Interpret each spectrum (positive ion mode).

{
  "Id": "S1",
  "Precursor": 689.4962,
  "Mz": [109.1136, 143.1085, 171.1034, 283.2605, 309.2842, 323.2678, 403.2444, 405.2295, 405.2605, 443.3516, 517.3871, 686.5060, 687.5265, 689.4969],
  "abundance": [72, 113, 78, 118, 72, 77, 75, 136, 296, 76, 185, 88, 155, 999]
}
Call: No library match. Formula: undetermined. Retention 665 s.

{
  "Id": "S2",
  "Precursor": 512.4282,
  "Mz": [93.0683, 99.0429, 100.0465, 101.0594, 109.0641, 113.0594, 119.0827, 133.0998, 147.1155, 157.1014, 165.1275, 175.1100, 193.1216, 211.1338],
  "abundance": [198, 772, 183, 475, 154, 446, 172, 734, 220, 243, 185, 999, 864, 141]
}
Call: Best ion formula, uncertain: C30H58NO5+. Another ion of the same compound would help confirm this. Retention 619 s.
Assigned peaks: 193.1216: C12H17O2+; 165.1275: C11H17O+; 157.1014: C12H13+; 147.1155: C11H15+; 133.0998: C10H13+; 113.0594: C6H9O2+; 109.0641: C7H9O+; 101.0594: C5H9O2+; 99.0429: C5H7O2+

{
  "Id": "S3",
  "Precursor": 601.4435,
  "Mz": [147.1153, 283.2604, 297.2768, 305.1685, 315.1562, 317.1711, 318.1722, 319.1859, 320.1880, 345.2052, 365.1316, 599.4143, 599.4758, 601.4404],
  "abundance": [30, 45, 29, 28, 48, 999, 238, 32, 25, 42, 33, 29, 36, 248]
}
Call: Best ion formula, uncertain: C37H61O6+. This scan alone may not settle the call. Much of the strong signal is not assigned to this ion. Retention 647 s.

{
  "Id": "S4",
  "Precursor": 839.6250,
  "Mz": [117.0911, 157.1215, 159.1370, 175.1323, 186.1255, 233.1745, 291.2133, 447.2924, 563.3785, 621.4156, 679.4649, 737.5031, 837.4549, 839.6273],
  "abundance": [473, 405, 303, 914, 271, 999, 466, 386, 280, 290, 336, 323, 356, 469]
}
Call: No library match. Formula: undetermined. Small ions: 117.0911 C6H13O2+. Retention 614 s.

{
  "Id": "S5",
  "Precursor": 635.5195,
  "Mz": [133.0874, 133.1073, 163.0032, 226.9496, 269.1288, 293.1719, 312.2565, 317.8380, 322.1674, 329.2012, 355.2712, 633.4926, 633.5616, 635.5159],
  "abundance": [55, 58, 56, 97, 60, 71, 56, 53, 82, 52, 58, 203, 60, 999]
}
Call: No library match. Formula: undetermined. Retention 673 s.

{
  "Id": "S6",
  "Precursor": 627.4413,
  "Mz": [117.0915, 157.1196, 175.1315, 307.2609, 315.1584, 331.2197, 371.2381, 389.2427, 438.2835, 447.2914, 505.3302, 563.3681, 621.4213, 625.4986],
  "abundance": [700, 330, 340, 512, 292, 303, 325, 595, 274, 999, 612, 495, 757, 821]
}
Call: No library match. Formula: undetermined. Small ions: 117.0915 C6H13O2+. Retention 673 s.

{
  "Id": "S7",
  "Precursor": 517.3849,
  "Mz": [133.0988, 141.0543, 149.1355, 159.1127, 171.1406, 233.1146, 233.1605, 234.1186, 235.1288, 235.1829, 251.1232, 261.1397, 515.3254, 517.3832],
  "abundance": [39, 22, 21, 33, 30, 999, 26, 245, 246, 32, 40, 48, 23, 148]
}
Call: Best ion formula, uncertain: C30H54NaO5+. Another ion of the same compound would help confirm this. Retention 620 s.
Assigned peaks: 517.3832: C30H54NaO5+ (precursor); 235.1288: C12H20NaO3+; 233.1146: C12H18NaO3+

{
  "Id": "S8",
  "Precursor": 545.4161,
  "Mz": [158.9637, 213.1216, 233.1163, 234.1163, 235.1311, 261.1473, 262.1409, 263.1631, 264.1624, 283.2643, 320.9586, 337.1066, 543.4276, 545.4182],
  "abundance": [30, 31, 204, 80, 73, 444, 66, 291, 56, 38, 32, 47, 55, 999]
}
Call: Ion C32H58NaO5+, likely [M+Na]+ of C32H58O5; structure open. This scan alone may not settle the call. Retention 657 s.
Assigned peaks: 545.4182: C32H58NaO5+ (precursor); 263.1631: C16H23O3+; 261.1473: C16H21O3+; 235.1311: C14H19O3+; 233.1163: C14H17O3+

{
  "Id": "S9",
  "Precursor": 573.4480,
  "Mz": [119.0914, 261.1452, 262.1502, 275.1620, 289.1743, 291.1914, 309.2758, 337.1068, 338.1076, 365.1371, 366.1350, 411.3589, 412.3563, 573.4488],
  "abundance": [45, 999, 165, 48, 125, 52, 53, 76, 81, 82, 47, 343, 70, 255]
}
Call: Ion formula C36H61O5+; adduct and structure open. This scan alone may not settle the call. Much of the strong signal is not assigned to this ion. Retention 672 s.

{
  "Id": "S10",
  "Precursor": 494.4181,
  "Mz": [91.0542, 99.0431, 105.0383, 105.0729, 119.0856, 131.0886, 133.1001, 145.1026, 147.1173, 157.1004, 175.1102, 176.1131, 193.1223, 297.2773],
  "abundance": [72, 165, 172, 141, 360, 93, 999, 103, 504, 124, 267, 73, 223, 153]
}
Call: Best ion formula, uncertain: C30H56NO4+. This scan alone may not settle the call. Retention 646 s.
Assigned peaks: 297.2773: C19H37O2+; 193.1223: C12H17O2+; 157.1004: C12H13+; 147.1173: C11H15+; 133.1001: C10H13+; 119.0856: C9H11+; 99.0431: C5H7O2+; 91.0542: C7H7+
Ranked candidates for C30H52O4 [M+NH4]+: MOGROL, CC(CCC(O)C(C)(C)O)C1CCC2(C)C3CC=C4C(CCC(O)C4(C)C)C3(C)C(O)CC12C, p=0.12; none of these, p=0.88

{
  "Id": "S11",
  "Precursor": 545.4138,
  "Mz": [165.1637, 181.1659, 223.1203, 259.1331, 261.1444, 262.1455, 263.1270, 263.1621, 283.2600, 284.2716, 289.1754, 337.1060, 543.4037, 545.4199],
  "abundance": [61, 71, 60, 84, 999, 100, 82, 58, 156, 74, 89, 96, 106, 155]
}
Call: Ion C32H58NaO5+, likely [M+Na]+ of C32H58O5; structure open. This scan alone may not settle the call. Retention 626 s.
Assigned peaks: 545.4199: C32H58NaO5+ (precursor); 289.1754: C16H26NaO3+; 261.1444: C14H22NaO3+; 165.1637: C12H21+

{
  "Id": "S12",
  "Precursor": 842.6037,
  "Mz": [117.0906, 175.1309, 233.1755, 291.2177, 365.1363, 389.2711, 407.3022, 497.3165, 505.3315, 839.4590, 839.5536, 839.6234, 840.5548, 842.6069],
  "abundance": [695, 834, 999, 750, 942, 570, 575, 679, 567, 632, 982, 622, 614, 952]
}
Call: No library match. Formula: undetermined. Small ions: 117.0906 C6H13O2+. Retention 612 s.

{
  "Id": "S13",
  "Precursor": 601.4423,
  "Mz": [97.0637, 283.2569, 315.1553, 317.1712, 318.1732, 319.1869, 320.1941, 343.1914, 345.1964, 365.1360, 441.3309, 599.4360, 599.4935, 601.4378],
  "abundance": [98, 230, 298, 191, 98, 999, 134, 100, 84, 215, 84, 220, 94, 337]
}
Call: Best ion formula, uncertain: C37H61O6+. This scan alone may not settle the call. Much of the strong signal is not assigned to this ion. Retention 626 s.

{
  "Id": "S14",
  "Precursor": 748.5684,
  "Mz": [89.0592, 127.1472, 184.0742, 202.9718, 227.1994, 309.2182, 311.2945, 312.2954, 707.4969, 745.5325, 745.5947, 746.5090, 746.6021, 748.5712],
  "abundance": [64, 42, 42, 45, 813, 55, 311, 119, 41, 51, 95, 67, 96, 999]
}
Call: Likely the lipid HexCer 36:2;O2 (C42H79NO8, [M+Na]+). Another ion of the same compound would help confirm this. Retention 675 s.
Assigned peaks: 748.5712: C42H79NNaO8+ (precursor); 311.2945: C20H39O2+; 227.1994: C14H27O2+; 184.0742: C12H10NO+; 127.1472: C9H19+

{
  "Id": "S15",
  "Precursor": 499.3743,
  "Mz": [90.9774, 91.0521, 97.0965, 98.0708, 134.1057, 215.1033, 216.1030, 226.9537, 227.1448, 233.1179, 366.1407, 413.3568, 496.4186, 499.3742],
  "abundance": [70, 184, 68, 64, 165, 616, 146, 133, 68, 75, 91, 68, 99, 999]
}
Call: Best ion formula, uncertain: C30H52NaO4+. This scan alone may not settle the call. Retention 648 s.

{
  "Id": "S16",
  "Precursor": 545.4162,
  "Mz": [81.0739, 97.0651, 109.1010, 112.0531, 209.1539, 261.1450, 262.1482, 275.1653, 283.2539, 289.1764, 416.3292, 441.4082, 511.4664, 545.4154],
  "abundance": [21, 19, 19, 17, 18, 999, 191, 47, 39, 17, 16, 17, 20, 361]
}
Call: Best ion formula, uncertain: C32H58NaO5+. Retention 633 s.
Assigned peaks: 545.4154: C32H58NaO5+ (precursor); 261.1450: C14H22NaO3+

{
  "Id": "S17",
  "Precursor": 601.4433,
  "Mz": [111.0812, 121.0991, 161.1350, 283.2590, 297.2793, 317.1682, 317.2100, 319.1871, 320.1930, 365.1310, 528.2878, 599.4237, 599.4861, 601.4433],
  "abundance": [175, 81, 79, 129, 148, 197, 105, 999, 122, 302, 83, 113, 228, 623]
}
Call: Best ion formula, uncertain: C37H61O6+. This scan alone may not settle the call. Much of the strong signal is not assigned to this ion. Retention 625 s.

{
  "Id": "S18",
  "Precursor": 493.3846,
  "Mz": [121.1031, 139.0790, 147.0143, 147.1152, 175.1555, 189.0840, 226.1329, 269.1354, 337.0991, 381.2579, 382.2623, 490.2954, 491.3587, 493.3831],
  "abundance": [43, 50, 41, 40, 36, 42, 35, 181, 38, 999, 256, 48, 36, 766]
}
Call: Ion formula C28H54NaO5+; adduct and structure open. This scan alone may not settle the call. Retention 672 s.

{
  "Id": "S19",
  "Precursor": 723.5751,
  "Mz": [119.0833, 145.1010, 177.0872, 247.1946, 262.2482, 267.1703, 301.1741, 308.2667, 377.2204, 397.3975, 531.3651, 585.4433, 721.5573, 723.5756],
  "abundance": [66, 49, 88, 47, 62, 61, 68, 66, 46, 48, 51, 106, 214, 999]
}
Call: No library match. Formula: undetermined. Small ions: 145.1010 C11H13+. Retention 667 s.

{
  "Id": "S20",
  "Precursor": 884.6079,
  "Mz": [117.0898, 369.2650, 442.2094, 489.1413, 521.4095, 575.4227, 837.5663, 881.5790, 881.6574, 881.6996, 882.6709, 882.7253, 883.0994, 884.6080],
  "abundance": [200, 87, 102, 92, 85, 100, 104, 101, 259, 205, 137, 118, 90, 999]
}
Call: Ion formula C46H87NNaO13+; adduct and structure open. Another ion of the same compound would help confirm this. Retention 632 s.

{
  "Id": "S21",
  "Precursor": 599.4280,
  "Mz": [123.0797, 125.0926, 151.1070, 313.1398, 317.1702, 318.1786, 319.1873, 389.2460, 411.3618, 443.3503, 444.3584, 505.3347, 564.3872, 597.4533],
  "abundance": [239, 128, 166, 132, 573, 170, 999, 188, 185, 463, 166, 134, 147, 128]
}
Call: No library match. Formula: undetermined. Small ions: 151.1070 C5H15N2O3+. Retention 661 s.

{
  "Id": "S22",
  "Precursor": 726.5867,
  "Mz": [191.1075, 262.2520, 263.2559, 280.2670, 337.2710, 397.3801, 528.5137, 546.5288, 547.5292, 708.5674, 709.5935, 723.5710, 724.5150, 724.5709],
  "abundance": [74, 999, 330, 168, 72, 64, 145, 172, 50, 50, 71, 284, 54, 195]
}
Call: Ion C42H80NO8+, likely [M+H]+ of C42H79NO8; structure open. Retention 675 s.

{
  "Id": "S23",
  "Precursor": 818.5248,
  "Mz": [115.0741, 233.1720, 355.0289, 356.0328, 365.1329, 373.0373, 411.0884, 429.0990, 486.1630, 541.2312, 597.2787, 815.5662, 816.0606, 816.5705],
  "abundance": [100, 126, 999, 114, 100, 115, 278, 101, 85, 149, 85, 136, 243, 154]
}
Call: Best ion formula, uncertain: C42H76NO14+. Another ion of the same compound would help confirm this. Retention 612 s.
Assigned peaks: 373.0373: C14H13O12+; 365.1329: C29H17+; 355.0289: C14H11O11+; 115.0741: C6H11O2+

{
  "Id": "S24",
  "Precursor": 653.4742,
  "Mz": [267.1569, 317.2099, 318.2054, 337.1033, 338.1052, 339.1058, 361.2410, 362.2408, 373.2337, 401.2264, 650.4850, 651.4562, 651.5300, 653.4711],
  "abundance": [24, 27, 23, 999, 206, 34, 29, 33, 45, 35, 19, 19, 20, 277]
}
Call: Best ion formula, uncertain: C39H66NaO6+. Retention 638 s.

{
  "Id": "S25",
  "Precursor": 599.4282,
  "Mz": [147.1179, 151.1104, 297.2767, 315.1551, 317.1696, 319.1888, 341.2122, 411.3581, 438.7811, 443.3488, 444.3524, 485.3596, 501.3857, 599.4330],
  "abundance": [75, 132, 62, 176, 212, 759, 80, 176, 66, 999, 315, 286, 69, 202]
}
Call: Best ion formula, uncertain: C37H59O6+. This scan alone may not settle the call. Retention 663 s.
Assigned peaks: 599.4330: C37H59O6+ (precursor); 485.3596: C31H49O4+; 443.3488: C29H47O3+; 319.1888: C19H27O4+; 297.2767: C19H37O2+; 151.1104: C10H15O+
Ranked candidates for C37H58O6 [M+H]+: Hericenone G, CCCCCCCCCCCCCCCCCC(=O)OCc1cc(OC)c2c(c1C=O)OC(C)(CC(=O)C=C(C)C)CC2, p=0.24; Hericenone D, CCCCCCCCCCCCCCCCCC(=O)OCc1cc(OC)c(CC=C(C)CC(=O)C=C(C)C)c(O)c1C=O, p=0.20; none of these, p=0.56

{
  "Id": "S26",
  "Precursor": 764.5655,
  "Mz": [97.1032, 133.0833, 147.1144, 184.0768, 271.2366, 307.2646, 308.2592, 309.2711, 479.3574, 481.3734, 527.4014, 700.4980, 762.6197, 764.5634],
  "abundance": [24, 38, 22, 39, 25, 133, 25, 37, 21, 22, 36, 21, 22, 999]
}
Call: Best ion formula, uncertain: C42H79NNaO9+. Another ion of the same compound would help confirm this. Retention 652 s.

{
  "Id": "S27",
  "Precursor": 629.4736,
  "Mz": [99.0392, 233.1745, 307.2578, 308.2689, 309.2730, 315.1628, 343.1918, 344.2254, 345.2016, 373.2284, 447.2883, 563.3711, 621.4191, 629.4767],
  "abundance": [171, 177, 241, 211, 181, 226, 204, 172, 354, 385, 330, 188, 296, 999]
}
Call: Best ion formula, uncertain: C37H66NaO6+. This scan alone may not settle the call. Retention 672 s.

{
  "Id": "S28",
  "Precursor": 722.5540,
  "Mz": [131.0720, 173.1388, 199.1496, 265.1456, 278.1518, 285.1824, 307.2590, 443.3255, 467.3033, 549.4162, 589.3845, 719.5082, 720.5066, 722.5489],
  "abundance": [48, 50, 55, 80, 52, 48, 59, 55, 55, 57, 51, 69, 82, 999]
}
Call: Ion formula C40H77NNaO8+; adduct and structure open. Another ion of the same compound would help confirm this. Retention 650 s.

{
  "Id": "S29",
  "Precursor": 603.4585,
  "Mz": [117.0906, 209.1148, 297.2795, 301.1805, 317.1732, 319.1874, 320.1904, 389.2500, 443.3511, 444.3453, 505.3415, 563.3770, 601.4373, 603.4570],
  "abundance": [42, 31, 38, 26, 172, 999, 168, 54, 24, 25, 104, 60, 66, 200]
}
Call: Best ion formula, uncertain: C35H64NaO6+. Retention 662 s.
Assigned peaks: 603.4570: C35H64NaO6+ (precursor); 319.1874: C17H28NaO4+; 117.0906: C6H13O2+
Ranked candidates for C35H64O6 [M+Na]+: Giganin, CCCCCCCCCCCCCCC(O)C(O)CCC=CCCC(O)CCCCCC(O)CC1=CC(C)OC1=O, p=0.10; Murisolin, CCCCCCCCCCCCC(O)C1CCC(C(O)CCCCCCCCCCC(O)CC2=CC(C)OC2=O)O1, p=0.05; CCCCCCCCCCCCCCC(O)C1CC(O)C(CCCCCCCCCC(O)CC2=CC(C)OC2=O)O1, p=0.04; Corossoline, CCCCCCCCCCCCC(O)C1CCC(C(O)CCCCC(O)CCCCCCCC2=CC(C)OC2=O)O1, p=0.04; Longifolicin, CCCCCCCCCCCCCCC(O)C1CCC(C(O)CCC(O)CCCCCCCC2=CC(C)OC2=O)O1, p=0.03; none of these, p=0.74

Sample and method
Sample origin: Homo sapiens
Acquired on: maXis
Study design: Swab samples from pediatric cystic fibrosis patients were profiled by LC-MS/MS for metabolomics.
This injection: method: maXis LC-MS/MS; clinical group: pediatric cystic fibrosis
Dataset: Pediatric CF samples
Accession: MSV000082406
